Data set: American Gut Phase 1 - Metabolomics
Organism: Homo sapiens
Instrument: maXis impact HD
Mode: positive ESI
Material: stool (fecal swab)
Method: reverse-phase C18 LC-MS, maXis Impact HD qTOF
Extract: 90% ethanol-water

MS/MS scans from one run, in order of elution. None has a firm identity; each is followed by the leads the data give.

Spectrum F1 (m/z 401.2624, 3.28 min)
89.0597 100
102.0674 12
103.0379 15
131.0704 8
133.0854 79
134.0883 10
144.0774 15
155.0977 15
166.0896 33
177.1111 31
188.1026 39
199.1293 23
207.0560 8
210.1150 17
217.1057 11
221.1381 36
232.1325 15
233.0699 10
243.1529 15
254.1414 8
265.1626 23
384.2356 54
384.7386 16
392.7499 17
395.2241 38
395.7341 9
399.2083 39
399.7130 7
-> Precursor loses NH3 to 384.2356. Best ion formula, uncertain: C20H37N2O6+. This scan alone may not settle the call.

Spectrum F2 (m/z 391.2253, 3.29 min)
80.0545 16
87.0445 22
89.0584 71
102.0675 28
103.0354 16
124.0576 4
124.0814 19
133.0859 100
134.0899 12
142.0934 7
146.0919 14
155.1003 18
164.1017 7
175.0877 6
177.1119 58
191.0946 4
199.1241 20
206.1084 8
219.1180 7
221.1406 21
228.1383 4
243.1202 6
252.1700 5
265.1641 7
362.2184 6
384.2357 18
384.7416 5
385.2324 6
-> Likely magnesium adduct ion: MgC14H36N2O7Na+.

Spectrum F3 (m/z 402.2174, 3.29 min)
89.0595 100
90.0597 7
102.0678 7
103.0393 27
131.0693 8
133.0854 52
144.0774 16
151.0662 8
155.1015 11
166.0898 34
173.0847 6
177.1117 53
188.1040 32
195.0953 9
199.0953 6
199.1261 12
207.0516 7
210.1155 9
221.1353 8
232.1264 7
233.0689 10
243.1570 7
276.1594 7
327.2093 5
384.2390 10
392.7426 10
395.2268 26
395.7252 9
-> Likely magnesium adduct ion: MgC12H34N4O9+.

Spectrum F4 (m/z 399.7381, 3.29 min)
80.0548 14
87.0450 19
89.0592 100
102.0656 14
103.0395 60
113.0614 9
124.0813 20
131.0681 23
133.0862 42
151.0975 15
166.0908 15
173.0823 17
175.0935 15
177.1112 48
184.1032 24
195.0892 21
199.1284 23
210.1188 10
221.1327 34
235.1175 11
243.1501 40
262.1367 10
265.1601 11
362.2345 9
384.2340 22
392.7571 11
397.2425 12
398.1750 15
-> Small ions: 133.0862 C6H13O3+, 103.0395 C4H7O3+, 89.0592 C4H9O2+. No formula scored well. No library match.

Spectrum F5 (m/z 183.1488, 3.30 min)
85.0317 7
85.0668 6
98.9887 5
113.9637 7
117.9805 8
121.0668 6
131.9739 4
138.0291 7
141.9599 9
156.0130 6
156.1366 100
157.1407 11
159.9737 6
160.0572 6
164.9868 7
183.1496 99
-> Precursor loses HCN to 156.1366. Composition C10H19N2O+; not identified further. This scan alone may not settle the call. Some main peaks are unassigned, so the spectrum may be mixed.

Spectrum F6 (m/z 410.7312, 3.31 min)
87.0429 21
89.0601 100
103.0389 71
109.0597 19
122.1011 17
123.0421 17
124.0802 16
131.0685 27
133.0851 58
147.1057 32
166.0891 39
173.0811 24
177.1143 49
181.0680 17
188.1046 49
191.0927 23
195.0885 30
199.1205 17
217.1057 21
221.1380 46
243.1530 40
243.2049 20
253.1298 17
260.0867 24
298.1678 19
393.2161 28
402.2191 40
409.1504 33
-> Small ions: 103.0389 C4H7O3+, 89.0601 C4H9O2+. No formula scored well. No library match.

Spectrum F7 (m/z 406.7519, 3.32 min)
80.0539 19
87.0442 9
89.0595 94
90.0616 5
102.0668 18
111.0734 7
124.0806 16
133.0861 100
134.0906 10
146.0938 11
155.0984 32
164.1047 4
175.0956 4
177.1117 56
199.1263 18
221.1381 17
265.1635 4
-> Small ions: 133.0861 C6H13O3+, 89.0595 C4H9O2+, 87.0442 C4H7O2+. No formula scored well. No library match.

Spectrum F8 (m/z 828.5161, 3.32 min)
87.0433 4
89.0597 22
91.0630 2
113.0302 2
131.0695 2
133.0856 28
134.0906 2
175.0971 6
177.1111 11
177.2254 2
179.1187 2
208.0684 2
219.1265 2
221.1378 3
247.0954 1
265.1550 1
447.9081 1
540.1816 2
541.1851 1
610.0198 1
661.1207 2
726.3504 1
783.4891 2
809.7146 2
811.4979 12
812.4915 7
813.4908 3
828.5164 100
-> Fragment formulas: 177.1111 C8H17O4+, 175.0971 C8H15O4+, 133.0856 C6H13O3+, 89.0597 C4H9O2+. Tentatively OCCOCCOCCOCCOCCOCCOCCOCCOCCOCCOCCOCCOCCOCCOCCOCCOCCOCCO (C36H74O19, [M+NH4]+). Class: Organooxygen compounds.
Structure candidates for C36H74O19 [M+NH4]+, most likely first: OCCOCCOCCOCCOCCOCCOCCOCCOCCOCCOCCOCCOCCOCCOCCOCCOCCOCCO: 0.62; none of these: 0.38

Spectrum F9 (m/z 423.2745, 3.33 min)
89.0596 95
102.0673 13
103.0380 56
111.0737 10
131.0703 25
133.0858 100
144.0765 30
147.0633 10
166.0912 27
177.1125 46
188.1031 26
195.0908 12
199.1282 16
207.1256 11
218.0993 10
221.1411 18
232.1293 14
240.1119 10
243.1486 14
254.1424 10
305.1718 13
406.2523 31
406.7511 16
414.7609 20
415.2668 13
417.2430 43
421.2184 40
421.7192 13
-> Small ions: 131.0703 C6H11O3+, 103.0380 C4H7O3+, 89.0596 C4H9O2+. No formula scored well. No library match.

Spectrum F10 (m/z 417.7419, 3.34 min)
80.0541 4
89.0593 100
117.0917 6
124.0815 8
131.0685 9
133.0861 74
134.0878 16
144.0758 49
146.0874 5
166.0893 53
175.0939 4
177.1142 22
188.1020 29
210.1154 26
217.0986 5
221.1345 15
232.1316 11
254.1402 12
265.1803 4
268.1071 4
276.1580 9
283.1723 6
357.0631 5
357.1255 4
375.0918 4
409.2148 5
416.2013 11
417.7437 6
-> Small ions: 144.0758 C5H10N3O2+, 133.0861 C6H13O3+, 89.0593 C4H9O2+. No formula scored well. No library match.

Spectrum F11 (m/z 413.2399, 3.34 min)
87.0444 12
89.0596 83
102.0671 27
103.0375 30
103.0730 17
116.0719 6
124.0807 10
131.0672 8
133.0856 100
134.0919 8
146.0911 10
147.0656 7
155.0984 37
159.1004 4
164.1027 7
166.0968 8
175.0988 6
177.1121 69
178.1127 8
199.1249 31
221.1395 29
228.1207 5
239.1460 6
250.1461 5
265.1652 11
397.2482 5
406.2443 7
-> Likely magnesium adduct ion: MgC15H39N3O6S+.

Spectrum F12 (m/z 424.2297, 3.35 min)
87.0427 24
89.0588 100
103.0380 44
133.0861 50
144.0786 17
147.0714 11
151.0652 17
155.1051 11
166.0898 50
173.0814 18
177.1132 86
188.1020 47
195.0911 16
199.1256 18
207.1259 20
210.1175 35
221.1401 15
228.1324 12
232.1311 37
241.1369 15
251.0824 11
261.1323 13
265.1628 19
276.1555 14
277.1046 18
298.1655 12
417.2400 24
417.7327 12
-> Likely magnesium adduct ion: MgC16H37N4O5Cl+.

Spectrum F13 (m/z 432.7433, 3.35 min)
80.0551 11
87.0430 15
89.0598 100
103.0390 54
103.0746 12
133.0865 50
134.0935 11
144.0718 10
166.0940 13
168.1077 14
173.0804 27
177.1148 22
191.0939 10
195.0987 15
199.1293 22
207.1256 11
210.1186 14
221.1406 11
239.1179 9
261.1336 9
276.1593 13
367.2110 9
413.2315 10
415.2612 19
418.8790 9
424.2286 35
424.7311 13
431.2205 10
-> Small ions: 133.0865 C6H13O3+, 103.0390 C4H7O3+, 89.0598 C4H9O2+. No formula scored well. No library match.

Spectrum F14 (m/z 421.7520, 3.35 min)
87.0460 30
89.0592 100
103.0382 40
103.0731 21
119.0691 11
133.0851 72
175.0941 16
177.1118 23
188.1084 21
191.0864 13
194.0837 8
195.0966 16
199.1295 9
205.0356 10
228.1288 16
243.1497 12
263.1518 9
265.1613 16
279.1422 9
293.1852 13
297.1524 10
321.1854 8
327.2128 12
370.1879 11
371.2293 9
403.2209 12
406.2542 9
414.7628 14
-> Small ions: 119.0691 C5H11O3+, 103.0382 C4H7O3+, 89.0592 C4H9O2+. No formula scored well. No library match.

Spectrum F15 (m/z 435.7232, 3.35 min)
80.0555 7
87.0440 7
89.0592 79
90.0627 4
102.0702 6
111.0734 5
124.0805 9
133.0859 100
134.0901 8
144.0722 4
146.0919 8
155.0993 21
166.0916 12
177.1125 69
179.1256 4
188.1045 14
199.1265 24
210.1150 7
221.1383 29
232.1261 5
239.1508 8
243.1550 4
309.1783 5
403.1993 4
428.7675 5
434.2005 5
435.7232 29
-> Small ions: 146.0919 C5H12N3O2+, 133.0859 C6H13O3+, 89.0592 C4H9O2+. No formula scored well. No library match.
